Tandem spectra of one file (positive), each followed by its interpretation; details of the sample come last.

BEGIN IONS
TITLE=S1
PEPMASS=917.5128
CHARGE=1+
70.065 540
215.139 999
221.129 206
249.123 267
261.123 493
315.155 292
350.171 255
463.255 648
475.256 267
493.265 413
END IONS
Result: Small ions: 70.065 C4H8N+. No confident formula. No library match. tR 146 s.

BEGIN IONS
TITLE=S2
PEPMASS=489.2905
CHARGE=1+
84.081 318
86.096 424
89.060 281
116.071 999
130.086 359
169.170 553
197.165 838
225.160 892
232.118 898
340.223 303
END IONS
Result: Small ions: 169.170 C10H21N2+, 130.086 C6H12NO2+, 116.071 C5H10NO2+, 89.060 C4H9O2+, 86.096 C5H12N+, 84.081 C5H10N+. No confident formula. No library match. tR 158 s.

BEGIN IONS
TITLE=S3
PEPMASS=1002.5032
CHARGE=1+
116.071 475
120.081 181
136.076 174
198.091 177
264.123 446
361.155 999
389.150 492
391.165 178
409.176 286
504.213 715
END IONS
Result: Small ions: 136.076 C8H10NO+, 120.081 C8H10N+, 116.071 C5H10NO2+. No confident formula. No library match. tR 156 s.

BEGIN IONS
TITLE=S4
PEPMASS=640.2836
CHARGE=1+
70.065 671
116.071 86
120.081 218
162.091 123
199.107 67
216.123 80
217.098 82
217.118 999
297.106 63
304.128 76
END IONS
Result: Small ions: 120.081 C8H10N+, 116.071 C5H10NO2+, 70.065 C4H8N+. No confident formula. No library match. tR 147 s.

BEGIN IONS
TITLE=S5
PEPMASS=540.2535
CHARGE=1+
70.065 225 C4H8N+
72.081 820 C4H10N+
114.091 902 C6H12NO+
116.071 999 C5H10NO2+
136.076 551 C8H10NO+
178.086 216 C10H12NO2+
216.123 175 C10H18NO4+
235.144 210 C13H19N2O2+
277.154 975 C15H21N2O3+
305.149 474 C16H21N2O4+
END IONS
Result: Tentative composition C25H38N3O10+. This scan alone may not settle the call. tR 150 s.

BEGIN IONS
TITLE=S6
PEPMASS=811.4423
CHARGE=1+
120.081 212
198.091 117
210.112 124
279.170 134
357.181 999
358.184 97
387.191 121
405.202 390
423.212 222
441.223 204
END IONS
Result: Small ions: 120.081 C8H10N+. No confident formula. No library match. tR 144 s.

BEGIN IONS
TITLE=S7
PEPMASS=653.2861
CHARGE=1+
70.065 343 C4H8N+
89.060 92 C4H9O2+
116.071 149 C5H10NO2+
133.086 55
182.064 75 C9H12NOS+
212.074 105 C10H14NO2S+
213.123 999 C10H17N2O3+
214.127 40
248.095 78 C10H18NO4S+
387.138 65 C20H23N2O4S+
END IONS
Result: C30H45N4O10S+; most likely C30H44N4O10S as [M+H]+. No structure assigned. tR 157 s.
Possible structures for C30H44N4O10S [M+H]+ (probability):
CSCCC(NCC(=O)C(O)C(O)C(O)CO)C(=O)NC(Cc1ccccc1)C(=O)N1CCCC1C(=O)N1CCCC1C(=O)O (in silico) 0.22
something else 0.78

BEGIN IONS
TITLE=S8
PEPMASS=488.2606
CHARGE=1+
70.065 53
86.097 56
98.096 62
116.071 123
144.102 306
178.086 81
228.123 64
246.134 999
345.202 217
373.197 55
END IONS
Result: Small ions: 144.102 C7H14NO2+, 116.071 C5H10NO2+, 98.096 C6H12N+, 86.097 C5H12N+, 70.065 C4H8N+. Candidate ion formulas, none certain: C22H38N3O9+ (96% of fragment height). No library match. tR 152 s.

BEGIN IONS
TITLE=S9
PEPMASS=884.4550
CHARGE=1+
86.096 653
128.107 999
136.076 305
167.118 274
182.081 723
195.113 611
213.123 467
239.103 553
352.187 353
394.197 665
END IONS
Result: Small ions: 167.118 C9H15N2O+, 136.076 C8H10NO+, 128.107 C7H14NO+, 86.096 C5H12N+. No confident formula. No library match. tR 145 s.

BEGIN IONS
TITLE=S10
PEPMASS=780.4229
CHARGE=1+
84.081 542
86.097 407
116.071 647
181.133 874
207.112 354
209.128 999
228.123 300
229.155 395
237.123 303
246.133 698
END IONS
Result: Small ions: 116.071 C5H10NO2+, 86.097 C5H12N+, 84.081 C5H10N+. No confident formula. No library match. tR 148 s.

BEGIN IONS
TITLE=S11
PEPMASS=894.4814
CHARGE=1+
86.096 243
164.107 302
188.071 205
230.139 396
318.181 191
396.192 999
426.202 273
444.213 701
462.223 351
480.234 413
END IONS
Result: Small ions: 164.107 C10H14NO+, 86.096 C5H12N+. No confident formula. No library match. tR 155 s.

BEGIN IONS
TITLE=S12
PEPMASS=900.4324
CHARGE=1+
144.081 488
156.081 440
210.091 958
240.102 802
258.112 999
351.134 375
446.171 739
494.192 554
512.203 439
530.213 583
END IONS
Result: Small ions: 156.081 C11H10N+, 144.081 C10H10N+. No confident formula. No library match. tR 146 s.

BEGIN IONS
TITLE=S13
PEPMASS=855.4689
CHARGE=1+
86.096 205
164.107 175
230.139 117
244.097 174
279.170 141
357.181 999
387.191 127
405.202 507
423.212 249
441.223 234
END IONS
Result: Small ions: 164.107 C10H14NO+, 86.096 C5H12N+. No confident formula. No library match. tR 156 s.

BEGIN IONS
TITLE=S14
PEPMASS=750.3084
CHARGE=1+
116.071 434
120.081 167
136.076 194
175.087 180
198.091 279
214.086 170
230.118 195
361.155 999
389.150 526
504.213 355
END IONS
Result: Small ions: 136.076 C8H10NO+, 120.081 C8H10N+, 116.071 C5H10NO2+. No confident formula. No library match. tR 149 s.

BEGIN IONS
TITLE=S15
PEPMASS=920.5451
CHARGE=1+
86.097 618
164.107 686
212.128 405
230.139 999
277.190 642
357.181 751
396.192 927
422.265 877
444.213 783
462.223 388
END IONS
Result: Small ions: 164.107 C10H14NO+, 86.097 C5H12N+. No confident formula. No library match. tR 157 s.

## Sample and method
Sample origin: Homo sapiens
Instrument: Q Exactive
Study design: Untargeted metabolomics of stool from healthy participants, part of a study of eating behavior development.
Material: stool
Extract: ethanol-water (9:1)
Clinical group: healthy
Method: C18 RP-UHPLC, Q Exactive, positive mode
Study: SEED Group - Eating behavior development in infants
